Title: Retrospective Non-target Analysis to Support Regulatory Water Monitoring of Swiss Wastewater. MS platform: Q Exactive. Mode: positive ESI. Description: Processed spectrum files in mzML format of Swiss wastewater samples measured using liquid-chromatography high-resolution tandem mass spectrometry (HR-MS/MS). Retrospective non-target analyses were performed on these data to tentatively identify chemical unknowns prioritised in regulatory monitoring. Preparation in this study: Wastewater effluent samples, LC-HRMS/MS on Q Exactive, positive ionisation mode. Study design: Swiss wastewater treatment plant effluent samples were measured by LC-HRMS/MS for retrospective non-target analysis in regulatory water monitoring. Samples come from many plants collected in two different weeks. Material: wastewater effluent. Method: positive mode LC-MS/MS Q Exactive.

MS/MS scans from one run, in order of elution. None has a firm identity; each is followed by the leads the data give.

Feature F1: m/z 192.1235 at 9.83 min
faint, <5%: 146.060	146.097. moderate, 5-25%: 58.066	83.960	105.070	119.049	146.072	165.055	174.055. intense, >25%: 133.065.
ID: Ion formula probably C8H18NO4+. The call may need more than this one scan.

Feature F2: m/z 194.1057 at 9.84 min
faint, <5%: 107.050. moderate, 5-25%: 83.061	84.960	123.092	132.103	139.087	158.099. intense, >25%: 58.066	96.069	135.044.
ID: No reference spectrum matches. Formula: undetermined. Fragments with one fitting formula: 139.087 C7H11N2O+, 123.092 C7H11N2+, 83.061 C4H7N2+, 58.066 C3H8N+.

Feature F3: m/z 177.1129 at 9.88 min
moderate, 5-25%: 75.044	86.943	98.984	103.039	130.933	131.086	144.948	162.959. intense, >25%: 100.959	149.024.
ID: Ion formula probably C8H17O4+. The call may need more than this one scan. Some main peaks are unassigned, so the spectrum may be mixed.

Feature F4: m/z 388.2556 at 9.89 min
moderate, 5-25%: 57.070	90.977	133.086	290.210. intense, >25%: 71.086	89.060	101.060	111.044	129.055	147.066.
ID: Probably not a sample metabolite as such: magnesium adduct ion, MgC18H38NO6+. Estimated probability 0.58.

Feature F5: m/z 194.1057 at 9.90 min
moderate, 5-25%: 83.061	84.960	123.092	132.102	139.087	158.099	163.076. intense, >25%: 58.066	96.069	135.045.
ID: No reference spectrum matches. Formula: undetermined. Fragments with one fitting formula: 139.087 C7H11N2O+, 123.092 C7H11N2+, 83.061 C4H7N2+, 58.066 C3H8N+.

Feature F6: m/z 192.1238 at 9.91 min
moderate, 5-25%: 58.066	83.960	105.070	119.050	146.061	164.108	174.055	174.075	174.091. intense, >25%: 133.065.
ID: Ion formula probably C8H18NO4+. The call may need more than this one scan.

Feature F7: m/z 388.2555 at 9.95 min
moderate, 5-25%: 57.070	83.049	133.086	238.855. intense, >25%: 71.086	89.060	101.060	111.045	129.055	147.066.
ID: Probably not a sample metabolite as such: magnesium adduct ion, MgC18H38NO6+. Estimated probability 0.58.

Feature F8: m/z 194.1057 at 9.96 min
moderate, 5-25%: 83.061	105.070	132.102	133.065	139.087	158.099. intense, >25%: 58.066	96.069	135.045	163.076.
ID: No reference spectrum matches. Formula: undetermined. Fragments with one fitting formula: 139.087 C7H11N2O+, 83.061 C4H7N2+, 58.066 C3H8N+.

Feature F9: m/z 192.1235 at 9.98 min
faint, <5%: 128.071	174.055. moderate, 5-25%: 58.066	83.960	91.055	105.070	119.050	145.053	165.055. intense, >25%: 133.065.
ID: Ion formula probably C8H18NO4+. The call may need more than this one scan.

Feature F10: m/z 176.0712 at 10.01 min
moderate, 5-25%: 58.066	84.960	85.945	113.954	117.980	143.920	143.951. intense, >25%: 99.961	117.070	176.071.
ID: Ion formula probably C10H10NO2+. The call may need more than this one scan.

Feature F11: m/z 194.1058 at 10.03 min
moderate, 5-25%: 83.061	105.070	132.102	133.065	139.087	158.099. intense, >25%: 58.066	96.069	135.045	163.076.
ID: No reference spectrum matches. Formula: undetermined. Fragments with one fitting formula: 139.087 C7H11N2O+, 83.061 C4H7N2+, 58.066 C3H8N+.

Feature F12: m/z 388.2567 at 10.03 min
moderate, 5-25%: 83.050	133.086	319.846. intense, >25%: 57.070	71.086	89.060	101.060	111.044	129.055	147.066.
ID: Probably not a sample metabolite as such: magnesium adduct ion, MgC18H38NO6+. Estimated probability 0.58.

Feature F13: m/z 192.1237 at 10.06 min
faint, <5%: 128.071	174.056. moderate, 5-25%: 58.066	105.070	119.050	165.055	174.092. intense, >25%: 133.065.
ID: Ion formula probably C8H18NO4+. The call may need more than this one scan.

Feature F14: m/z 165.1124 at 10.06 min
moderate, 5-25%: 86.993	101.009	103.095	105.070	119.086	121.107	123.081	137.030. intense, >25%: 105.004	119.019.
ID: Ion formula probably C7H17O4+. The call may need more than this one scan.

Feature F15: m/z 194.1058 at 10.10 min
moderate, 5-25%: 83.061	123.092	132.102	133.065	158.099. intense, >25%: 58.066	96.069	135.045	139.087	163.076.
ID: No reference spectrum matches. Formula: undetermined. Fragments with one fitting formula: 139.087 C7H11N2O+, 123.092 C7H11N2+, 83.061 C4H7N2+, 58.066 C3H8N+.

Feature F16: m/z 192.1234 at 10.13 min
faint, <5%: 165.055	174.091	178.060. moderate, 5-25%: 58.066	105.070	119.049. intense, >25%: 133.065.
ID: Ion formula probably C8H18NO4+. The call may need more than this one scan.

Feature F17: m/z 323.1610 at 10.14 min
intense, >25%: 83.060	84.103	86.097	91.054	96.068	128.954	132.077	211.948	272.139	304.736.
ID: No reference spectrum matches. Formula: undetermined. Fragments with one fitting formula: 91.054 C7H7+, 86.097 C5H12N+, 83.060 C4H7N2+.

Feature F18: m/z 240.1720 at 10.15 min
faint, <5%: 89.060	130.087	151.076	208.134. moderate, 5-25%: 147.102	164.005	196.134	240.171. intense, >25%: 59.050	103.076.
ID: Composition C12H22N3O2+; not identified further. This scan alone may not settle the call. Estimated probability 0.91.

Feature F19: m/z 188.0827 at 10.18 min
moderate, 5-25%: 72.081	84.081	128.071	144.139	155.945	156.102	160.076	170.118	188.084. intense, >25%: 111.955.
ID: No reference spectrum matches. Formula: undetermined. Fragments with one fitting formula: 84.081 C5H10N+, 72.081 C4H10N+.

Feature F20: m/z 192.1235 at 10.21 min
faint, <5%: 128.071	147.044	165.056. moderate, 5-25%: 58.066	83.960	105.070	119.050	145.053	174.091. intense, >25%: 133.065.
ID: Ion formula probably C8H18NO4+. The call may need more than this one scan.

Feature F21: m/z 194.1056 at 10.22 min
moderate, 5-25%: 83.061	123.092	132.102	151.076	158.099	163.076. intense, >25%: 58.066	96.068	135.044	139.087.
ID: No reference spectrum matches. Formula: undetermined. Fragments with one fitting formula: 139.087 C7H11N2O+, 123.092 C7H11N2+, 83.061 C4H7N2+, 58.066 C3H8N+.

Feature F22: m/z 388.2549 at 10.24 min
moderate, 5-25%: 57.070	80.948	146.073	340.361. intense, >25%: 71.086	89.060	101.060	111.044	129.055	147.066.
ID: Probably not a sample metabolite as such: magnesium adduct ion, MgC18H38NO6+. Estimated probability 0.58.

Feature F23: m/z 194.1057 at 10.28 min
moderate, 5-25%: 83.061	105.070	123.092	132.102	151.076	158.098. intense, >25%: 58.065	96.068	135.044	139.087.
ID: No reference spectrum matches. Formula: undetermined. Fragments with one fitting formula: 151.076 C9H11O2+, 139.087 C7H11N2O+, 123.092 C7H11N2+, 83.061 C4H7N2+, 58.065 C3H8N+.

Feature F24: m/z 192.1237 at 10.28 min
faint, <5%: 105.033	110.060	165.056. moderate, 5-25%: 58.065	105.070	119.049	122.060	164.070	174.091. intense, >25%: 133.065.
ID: Ion formula probably C8H18NO4+. The call may need more than this one scan.

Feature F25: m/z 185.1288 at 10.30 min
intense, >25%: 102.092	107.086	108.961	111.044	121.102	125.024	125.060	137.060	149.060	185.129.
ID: Ion formula probably C9H17N2O2+. The call may need more than this one scan. Estimated probability 0.74.

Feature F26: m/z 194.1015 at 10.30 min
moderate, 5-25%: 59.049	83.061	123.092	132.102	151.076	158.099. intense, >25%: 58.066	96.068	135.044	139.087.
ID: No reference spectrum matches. Formula: undetermined. Fragments with one fitting formula: 132.102 C6H14NO2+, 83.061 C4H7N2+, 59.049 C3H7O+, 58.066 C3H8N+.

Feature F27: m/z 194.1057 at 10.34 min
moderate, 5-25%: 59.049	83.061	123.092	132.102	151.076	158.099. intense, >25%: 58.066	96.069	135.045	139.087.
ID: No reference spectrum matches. Formula: undetermined. Fragments with one fitting formula: 151.076 C9H11O2+, 139.087 C7H11N2O+, 83.061 C4H7N2+, 59.049 C3H7O+, 58.066 C3H8N+.

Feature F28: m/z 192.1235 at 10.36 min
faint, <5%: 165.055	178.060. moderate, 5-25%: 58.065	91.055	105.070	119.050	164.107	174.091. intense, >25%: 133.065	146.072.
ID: Ion formula probably C8H18NO4+. The call may need more than this one scan.

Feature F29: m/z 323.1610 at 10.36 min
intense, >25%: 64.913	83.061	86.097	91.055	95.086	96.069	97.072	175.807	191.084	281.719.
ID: Ion formula probably C16H23N2O5+. Estimated probability 0.68.
Chance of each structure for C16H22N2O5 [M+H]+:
- CCC(C)C(NC(=O)OCc1ccccc1)C(=O)NCC(=O)O 0.06
- CC(C)CC(NC(=O)OCc1ccccc1)C(=O)NCC(=O)O 0.05
- 2-acetamido-6-(phenylmethoxycarbonylamino)hexanoic acid, CC(=O)NC(CCCCNC(=O)OCc1ccccc1)C(=O)O 0.05
- none of these 0.84

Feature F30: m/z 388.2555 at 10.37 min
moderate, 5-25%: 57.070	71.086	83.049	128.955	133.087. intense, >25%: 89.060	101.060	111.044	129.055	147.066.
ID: Probably not a sample metabolite as such: magnesium adduct ion, MgC18H38NO6+. Estimated probability 0.58.

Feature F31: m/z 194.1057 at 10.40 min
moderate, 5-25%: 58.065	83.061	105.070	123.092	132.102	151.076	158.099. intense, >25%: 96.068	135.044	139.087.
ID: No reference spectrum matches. Formula: undetermined. Fragments with one fitting formula: 139.087 C7H11N2O+, 123.092 C7H11N2+, 83.061 C4H7N2+, 58.065 C3H8N+.

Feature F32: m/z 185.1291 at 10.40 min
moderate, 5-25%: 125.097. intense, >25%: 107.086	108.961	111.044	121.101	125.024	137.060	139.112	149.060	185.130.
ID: Ion formula probably C9H17N2O2+. The call may need more than this one scan.

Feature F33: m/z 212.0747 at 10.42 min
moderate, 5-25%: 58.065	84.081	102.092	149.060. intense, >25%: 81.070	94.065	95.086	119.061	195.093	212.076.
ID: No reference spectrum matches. Formula: undetermined. Fragments with one fitting formula: 95.086 C7H11+, 94.065 C6H8N+, 84.081 C5H10N+, 81.070 C6H9+, 58.065 C3H8N+.

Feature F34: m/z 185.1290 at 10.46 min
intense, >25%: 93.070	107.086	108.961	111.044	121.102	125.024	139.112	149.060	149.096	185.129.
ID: Ion formula probably C9H17N2O2+. The call may need more than this one scan.
